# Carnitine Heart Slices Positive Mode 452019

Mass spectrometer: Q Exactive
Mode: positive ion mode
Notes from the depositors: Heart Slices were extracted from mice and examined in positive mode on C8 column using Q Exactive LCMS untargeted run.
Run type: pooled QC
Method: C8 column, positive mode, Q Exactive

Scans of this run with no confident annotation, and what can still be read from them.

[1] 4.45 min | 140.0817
* 56.0502; I=13 (C3H6N+ (loss of C3H4N2O))
* 58.0295; I=26 (C2H4NO+ (loss of C4H6N2))
* 95.0607; I=13 (C5H7N2+ (loss of CH3NO))
* 97.0765; I=17 (C5H9N2+ (loss of HNCO))
* 98.0716; I=100 (C4H8N3+ (loss of C2H2O))
* 99.0556; I=27 (C4H7N2O+ (loss of C2H3N))
* 116.9720; I=33
* 122.0714; I=55 (C6H8N3+ (loss of H2O))
* 138.1024; I=22
* 140.0818; I=68 (C6H10N3O+ precursor)
-> Likely formula C6H9N3O ([M+H]+, ion C6H10N3O+).

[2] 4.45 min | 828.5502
* 67.0549; I=8 (C5H7+)
* 71.0736; I=12
* 86.0969; I=72 (C5H12N+)
* 91.0546; I=9 (C7H7+)
* 124.9999; I=24
* 146.9817; I=32 (C2H5NaO4P+)
* 184.0733; I=100
* 645.4847; I=22
* 646.4887; I=9
* 769.4759; I=13
-> Ion formula probably C46H80NNaO8P+. Class: Glycerophospholipids.

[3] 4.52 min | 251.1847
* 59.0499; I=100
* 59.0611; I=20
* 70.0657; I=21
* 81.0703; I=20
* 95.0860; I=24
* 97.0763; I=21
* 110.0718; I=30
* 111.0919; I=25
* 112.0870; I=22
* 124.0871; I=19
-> Low-mass fragments fit 112.0870 C5H10N3+, 111.0919 C6H11N2+, 97.0763 C5H9N2+, 95.0860 C7H11+, 81.0703 C6H9+, 70.0657 C4H8N+, 59.0611 C2H7N2+, 59.0499 C3H7O+. Commonly read as 70.0657 (proline immonium), though other structures fit.

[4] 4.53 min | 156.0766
* 69.0454; I=36 (C3H5N2+ (loss of C3H5NO2))
* 70.0657; I=37 (C4H8N+ (loss of C2H2N2O2))
* 72.0814; I=44 (C4H10N+ (loss of C2N2O2))
* 97.0764; I=34 (C5H9N2+ (loss of CHNO2))
* 98.0717; I=22 (C4H8N3+ (loss of C2H2O2))
* 110.0715; I=100 (C5H8N3+ (loss of CH2O2))
* 111.0919; I=41
* 112.0873; I=51 (C5H10N3+ (loss of CO2))
* 114.1028; I=71
* 138.1025; I=23
-> [M+H]+ of C6H9N3O2; best candidate, uncertain: histidine, NC(Cc1c[nH]cn1)C(=O)O.
Structure candidates for C6H9N3O2 [M+H]+, most likely first: histidine, NC(Cc1c[nH]cn1)C(=O)O (61%) | other (39%)

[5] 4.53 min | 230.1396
* 95.0860; I=9 (C7H11+)
* 107.0606; I=13 (C6H7N2+)
* 110.0715; I=10 (C5H8N3+)
* 122.0714; I=8 (C6H8N3+)
* 124.0869; I=15 (C6H10N3+)
* 148.0867; I=34 (C8H10N3+ (loss of C4H6N2))
* 149.0820; I=12 (C7H9N4+ (loss of C5H7N))
* 188.0927; I=11 (C9H10N5+ (loss of C3H6))
* 189.1138; I=12 (C10H13N4+ (loss of C2H3N))
* 230.1400; I=100 (C12H16N5+ precursor)
-> Ion formula probably C12H16N5+. This scan alone may not settle the call.

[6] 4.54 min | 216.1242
* 110.0715; I=39 (C5H8N3+)
* 122.0715; I=32 (C6H8N3+ (loss of C5H6N2))
* 134.0712; I=57 (C7H8N3+ (loss of C4H6N2))
* 135.0664; I=32 (C6H7N4+ (loss of C5H7N))
* 148.0866; I=28 (C8H10N3+ (loss of C3H4N2))
* 158.0712; I=41 (C9H8N3+ (loss of C2H6N2))
* 173.0820; I=30 (C9H9N4+ (loss of C2H5N))
* 175.0978; I=84 (C9H11N4+ (loss of C2H3N))
* 176.0922; I=37
* 216.1246; I=100 (C11H14N5+ precursor)
-> Ion formula probably C11H14N5+.

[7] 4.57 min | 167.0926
* 56.0502; I=15 (C3H6N+)
* 59.0611; I=15 (C2H7N2+)
* 83.0609; I=27 (C4H7N2+ (loss of C3H4N2O))
* 109.0763; I=22 (C6H9N2+ (loss of CH2N2O))
* 111.0920; I=19 (C6H11N2+ (loss of CN2O))
* 122.0714; I=14 (C6H8N3+ (loss of CH3NO))
* 124.0871; I=78 (C6H10N3+ (loss of HNCO))
* 125.0823; I=100 (C5H9N4+ (loss of C2H2O))
* 150.1025; I=18
* 165.1135; I=20
-> Likely formula C7H10N4O ([M+H]+, ion C7H11N4O+).
Structure candidates for C7H10N4O [M+H]+, most likely first: N-(2-amino-6-methylpyrimidin-4-yl)acetamide, CC(=O)Nc1cc(C)nc(N)n1 (6%) | CC(=O)Nc1nnc(C)c(C)n1 (in silico) (5%) | other (89%)

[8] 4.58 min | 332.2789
* 57.0705; I=31 (C4H9+)
* 58.0659; I=47
* 91.0546; I=100 (C7H7+)
* 95.0862; I=57 (C7H11+)
* 97.0652; I=18 (C6H9O+)
* 107.0856; I=21 (C8H11+)
* 109.1015; I=28 (C8H13+)
* 121.1017; I=19 (C9H13+)
* 135.1169; I=92 (C10H15+)
* 191.1799; I=62
-> Ion formula C18H38NO4+; adduct and structure open. This scan alone may not settle the call.

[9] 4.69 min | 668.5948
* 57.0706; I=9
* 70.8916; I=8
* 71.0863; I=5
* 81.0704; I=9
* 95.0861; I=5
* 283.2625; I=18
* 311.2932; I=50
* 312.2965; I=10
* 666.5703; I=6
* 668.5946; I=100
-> Ion formula C42H79NNaO3+; adduct and structure open. Another ion of the same compound would help confirm this.

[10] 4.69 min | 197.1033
* 70.0658; I=26 (C4H8N+)
* 74.0970; I=25
* 85.0765; I=22 (C4H9N2+)
* 91.0546; I=100
* 110.0715; I=41 (C5H8N3+ (loss of C3H5NO2))
* 111.0919; I=24 (C6H11N2+ (loss of C2H2N2O2))
* 112.0872; I=29 (C5H10N3+ (loss of C3H3NO2))
* 113.0824; I=32 (C4H9N4+ (loss of C4H4O2))
* 155.0927; I=29 (C6H11N4O+ (loss of C2H2O))
* 179.0927; I=24 (C8H11N4O+ (loss of H2O))
-> Likely formula C8H12N4O2 ([M+H]+, ion C8H13N4O2+). This scan alone may not settle the call.

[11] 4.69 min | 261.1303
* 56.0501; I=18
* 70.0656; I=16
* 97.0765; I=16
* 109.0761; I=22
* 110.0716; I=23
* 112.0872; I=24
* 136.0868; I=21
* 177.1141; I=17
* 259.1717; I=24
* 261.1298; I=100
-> Low-mass fragments fit 136.0868 C7H10N3+, 109.0761 C6H9N2+, 56.0501 C3H6N+.

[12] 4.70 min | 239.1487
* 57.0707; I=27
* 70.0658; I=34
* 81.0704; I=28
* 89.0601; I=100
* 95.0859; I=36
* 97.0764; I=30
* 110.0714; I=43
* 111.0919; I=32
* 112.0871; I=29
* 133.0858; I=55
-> Low-mass fragments fit 112.0871 C5H10N3+, 111.0919 C6H11N2+, 110.0714 C5H8N3+, 97.0764 C5H9N2+, 95.0859 C7H11+, 89.0601 C4H9O2+, 81.0704 C6H9+, 70.0658 C4H8N+, 57.0707 C4H9+. Commonly read as 110.0714 (histidine immonium), 89.0601 (polyethylene glycol unit), 70.0658 (proline immonium), though other structures fit.

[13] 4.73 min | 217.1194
* 81.0452; I=44 (C4H5N2+)
* 95.0608; I=48 (C5H7N2+)
* 110.0715; I=69 (C5H8N3+)
* 134.0713; I=87 (C7H8N3+ (loss of C3H5N3))
* 135.0664; I=47 (C6H7N4+ (loss of C4H6N2))
* 136.0868; I=53 (C7H10N3+ (loss of C3H3N3))
* 175.0979; I=100 (C9H11N4+ (loss of CH2N2))
* 176.0927; I=61 (C8H10N5+ (loss of C2H3N))
* 215.1260; I=47
* 217.1205; I=98 (C10H13N6+ precursor)
-> Ion formula probably C10H13N6+. This scan alone may not settle the call.

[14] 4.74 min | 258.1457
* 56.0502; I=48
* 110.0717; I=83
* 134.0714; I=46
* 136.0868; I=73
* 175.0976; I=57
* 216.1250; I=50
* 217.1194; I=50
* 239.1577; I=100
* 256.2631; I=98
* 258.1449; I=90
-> Low-mass fragments fit 136.0868 C7H10N3+, 110.0717 C5H8N3+, 56.0502 C3H6N+. Commonly read as 110.0717 (histidine immonium), though other structures fit.

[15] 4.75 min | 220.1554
* 95.0607; I=60 (C5H7N2+)
* 110.0716; I=100 (C5H8N3+)
* 111.0919; I=68 (C6H11N2+)
* 112.0872; I=98 (C5H10N3+)
* 136.0869; I=87 (C7H10N3+ (loss of C4H8N2))
* 137.0821; I=95 (C6H9N4+ (loss of C5H9N))
* 138.1024; I=56 (C7H12N3+ (loss of C4H6N2))
* 178.1086; I=65 (C8H12N5+ (loss of C3H6))
* 179.0927; I=57
* 220.1549; I=59 (C11H18N5+ precursor)
-> Ion formula probably C11H18N5+.

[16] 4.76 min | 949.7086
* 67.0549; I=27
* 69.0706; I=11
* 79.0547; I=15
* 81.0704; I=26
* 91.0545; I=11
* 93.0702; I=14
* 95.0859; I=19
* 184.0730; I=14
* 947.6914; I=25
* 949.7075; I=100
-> Low-mass fragments fit 95.0859 C7H11+, 93.0702 C7H9+, 91.0545 C7H7+, 81.0704 C6H9+, 79.0547 C6H7+, 69.0706 C5H9+, 67.0549 C5H7+. Commonly read as 91.0545 (benzyl or tropylium), though other structures fit.

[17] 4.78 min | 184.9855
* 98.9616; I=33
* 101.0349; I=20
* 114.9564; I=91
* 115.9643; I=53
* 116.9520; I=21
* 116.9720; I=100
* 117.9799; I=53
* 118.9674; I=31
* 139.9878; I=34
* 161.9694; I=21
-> Likely inorganic or metal-containing ion.

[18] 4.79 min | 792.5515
* 67.0549; I=10 (C5H7+)
* 79.0547; I=7 (C6H7+)
* 81.0704; I=8 (C6H9+)
* 85.0765; I=36
* 86.0969; I=30 (C5H12N+)
* 91.0546; I=11 (C7H7+)
* 124.9999; I=21 (C2H6O4P+)
* 184.0733; I=100 (C5H15NO4P+)
* 651.5336; I=20
* 652.5374; I=9
-> Ion formula probably C45H79NO8P+. Class: Glycerophospholipids.

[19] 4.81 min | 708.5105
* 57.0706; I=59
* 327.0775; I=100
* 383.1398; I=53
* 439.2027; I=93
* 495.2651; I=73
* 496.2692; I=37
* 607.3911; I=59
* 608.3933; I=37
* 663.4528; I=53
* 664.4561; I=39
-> Low-mass fragments fit 57.0706 C4H9+.

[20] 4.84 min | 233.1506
* 56.0502; I=51 (C3H6N+)
* 109.0764; I=48 (C6H9N2+)
* 110.0716; I=73 (C5H8N3+)
* 122.0713; I=53 (C6H8N3+)
* 124.0871; I=60 (C6H10N3+)
* 150.1024; I=50 (C8H12N3+ (loss of C3H5N3))
* 151.0976; I=55 (C7H11N4+ (loss of C4H6N2))
* 190.1087; I=50 (C9H12N5+ (loss of C2H5N))
* 231.1362; I=55
* 233.1515; I=100 (C11H17N6+ precursor)
-> Ion formula probably C11H17N6+. Another ion of the same compound would help confirm this.

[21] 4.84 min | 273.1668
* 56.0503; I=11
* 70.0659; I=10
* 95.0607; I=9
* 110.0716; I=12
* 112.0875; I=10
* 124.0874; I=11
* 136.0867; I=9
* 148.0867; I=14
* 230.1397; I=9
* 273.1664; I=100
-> Low-mass fragments fit 148.0867 C8H10N3+, 136.0867 C7H10N3+, 124.0874 C6H10N3+, 112.0875 C5H10N3+, 110.0716 C5H8N3+, 70.0659 C4H8N+, 56.0503 C3H6N+. Commonly read as 110.0716 (histidine immonium), 70.0659 (proline immonium), though other structures fit.

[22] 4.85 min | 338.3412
* 55.0550; I=33 (C4H7+)
* 57.0706; I=39 (C4H9+)
* 69.0705; I=62 (C5H9+)
* 71.0861; I=21 (C5H11+)
* 81.0704; I=32 (C6H9+)
* 83.0860; I=43 (C6H11+)
* 95.0858; I=31 (C7H11+)
* 97.1016; I=33 (C7H13+)
* 321.3148; I=23 (C22H41O+ (loss of NH3))
* 338.3412; I=100 (C22H44NO+ precursor)
-> Likely formula C22H43NO ([M+H]+, ion C22H44NO+). Class: Fatty Acyls.

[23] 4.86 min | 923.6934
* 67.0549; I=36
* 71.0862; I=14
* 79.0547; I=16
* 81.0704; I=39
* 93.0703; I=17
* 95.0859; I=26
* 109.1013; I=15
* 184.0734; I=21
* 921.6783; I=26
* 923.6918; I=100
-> Low-mass fragments fit 109.1013 C8H13+, 95.0859 C7H11+, 93.0703 C7H9+, 81.0704 C6H9+, 79.0547 C6H7+, 71.0862 C5H11+, 67.0549 C5H7+.

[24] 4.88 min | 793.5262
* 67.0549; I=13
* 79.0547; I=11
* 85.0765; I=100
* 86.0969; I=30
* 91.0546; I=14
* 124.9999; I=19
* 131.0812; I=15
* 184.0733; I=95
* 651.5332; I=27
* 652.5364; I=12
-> Low-mass fragments fit 131.0812 C5H11N2O2+, 91.0546 C7H7+, 86.0969 C5H12N+, 85.0765 C4H9N2+, 79.0547 C6H7+, 67.0549 C5H7+.

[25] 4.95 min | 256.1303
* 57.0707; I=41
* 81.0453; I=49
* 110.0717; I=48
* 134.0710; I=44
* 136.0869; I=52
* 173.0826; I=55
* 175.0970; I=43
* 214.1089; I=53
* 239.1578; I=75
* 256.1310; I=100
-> Low-mass fragments fit 173.0826 C9H9N4+, 136.0869 C7H10N3+, 134.0710 C7H8N3+, 110.0717 C5H8N3+, 81.0453 C4H5N2+, 57.0707 C4H9+. Commonly read as 110.0717 (histidine immonium), though other structures fit.

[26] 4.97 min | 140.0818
* 56.0503; I=15 (C3H6N+ (loss of C3H4N2O))
* 58.0295; I=26 (C2H4NO+ (loss of C4H6N2))
* 95.0606; I=13 (C5H7N2+ (loss of CH3NO))
* 97.0764; I=21 (C5H9N2+ (loss of HNCO))
* 98.0716; I=100 (C4H8N3+ (loss of C2H2O))
* 99.0557; I=28 (C4H7N2O+ (loss of C2H3N))
* 116.9721; I=30
* 122.0714; I=55 (C6H8N3+ (loss of H2O))
* 138.1024; I=24
* 140.0818; I=65 (C6H10N3O+ precursor)
-> Likely formula C6H9N3O ([M+H]+, ion C6H10N3O+).

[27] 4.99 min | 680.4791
* 57.0706; I=49 (C4H9+)
* 327.0775; I=100
* 383.1403; I=52 (C22H24O4P+)
* 439.2026; I=78 (C26H32O4P+)
* 495.2654; I=72 (C30H40O4P+)
* 496.2675; I=22
* 551.3293; I=29 (C34H48O4P+)
* 607.3908; I=62 (C38H56O4P+ (loss of C4H11N))
* 608.3925; I=23
* 663.4537; I=45 (C42H64O4P+ (loss of NH3))
-> Ion formula probably C42H67NO4P+. Class: Organic phosphoric acids and derivatives.

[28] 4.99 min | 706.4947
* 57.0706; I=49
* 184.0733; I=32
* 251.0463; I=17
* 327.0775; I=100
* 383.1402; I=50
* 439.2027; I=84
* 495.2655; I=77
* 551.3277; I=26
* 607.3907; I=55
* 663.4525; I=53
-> Low-mass fragments fit 57.0706 C4H9+.

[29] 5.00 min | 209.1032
* 56.0502; I=78 (C3H6N+)
* 83.0609; I=65 (C4H7N2+)
* 97.0764; I=89 (C5H9N2+)
* 110.0717; I=70 (C5H8N3+ (loss of C4H5NO2))
* 111.0918; I=65 (C6H11N2+ (loss of C3H2N2O2))
* 122.0713; I=68 (C6H8N3+ (loss of C3H5NO2))
* 124.0871; I=100 (C6H10N3+ (loss of C3H3NO2))
* 150.1024; I=68 (C8H12N3+ (loss of CHNO2))
* 163.0977; I=82 (C8H11N4+ (loss of CH2O2))
* 165.1133; I=95 (C8H13N4+ (loss of CO2))
-> Ion formula probably C9H13N4O2+. This scan alone may not settle the call.

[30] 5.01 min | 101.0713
* 56.0502; I=16 (C3H6N+ (loss of CH3NO))
* 57.0455; I=7 (C2H5N2+ (loss of C2H4O))
* 58.0659; I=9 (C3H8N+ (loss of HNCO))
* 59.0611; I=100 (C2H7N2+ (loss of C2H2O))
* 60.0451; I=9 (C2H6NO+ (loss of C2H3N))
* 82.0656; I=12
* 87.0683; I=7
* 99.0557; I=21
* 99.0920; I=7
* 101.0713; I=9 (C4H9N2O+ precursor)
-> Likely formula C4H8N2O ([M+H]+, ion C4H9N2O+).

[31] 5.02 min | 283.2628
* 55.0549; I=61 (C4H7+)
* 57.0706; I=98 (C4H9+)
* 69.0704; I=100 (C5H9+)
* 71.0860; I=49 (C5H11+)
* 81.0705; I=49 (C6H9+)
* 83.0860; I=58 (C6H11+)
* 89.0601; I=52
* 95.0859; I=52 (C7H11+)
* 233.9000; I=36
* 247.2404; I=41
-> Likely formula C18H34O2 ([M+H]+, ion C18H35O2+). Class: Fatty Acyls.

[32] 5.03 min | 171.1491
* 59.0611; I=24 (C2H7N2+)
* 72.0450; I=78 (C3H6NO+ (loss of C6H13N))
* 83.0860; I=26 (C6H11+ (loss of C3H8N2O))
* 89.0714; I=73 (C3H9N2O+ (loss of C6H10))
* 92.0499; I=27 (C6H6N+ (loss of C3H13NO))
* 93.0577; I=40 (C6H7N+•)
* 98.0716; I=24
* 111.0919; I=20 (C6H11N2+ (loss of C3H8O))
* 124.0869; I=45
* 171.1490; I=100
-> Likely formula C9H18N2O ([M+H]+, ion C9H19N2O+).

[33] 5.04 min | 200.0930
* 79.0296; I=10 (C4H3N2+)
* 81.0452; I=11 (C4H5N2+)
* 93.0451; I=15 (C5H5N2+)
* 120.0558; I=30 (C6H6N3+ (loss of C4H4N2))
* 121.0639; I=10
* 122.0715; I=12 (C6H8N3+ (loss of C4H2N2))
* 134.0713; I=15 (C7H8N3+ (loss of C3H2N2))
* 161.0821; I=100 (C8H9N4+ (loss of C2HN))
* 162.0887; I=13
* 163.0975; I=11
-> Ion formula probably C10H10N5+. Another ion of the same compound would help confirm this.

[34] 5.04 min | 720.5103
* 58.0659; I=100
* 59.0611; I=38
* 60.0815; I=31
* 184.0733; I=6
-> Low-mass fragments fit 60.0815 C3H10N+, 59.0611 C2H7N2+, 58.0659 C3H8N+.
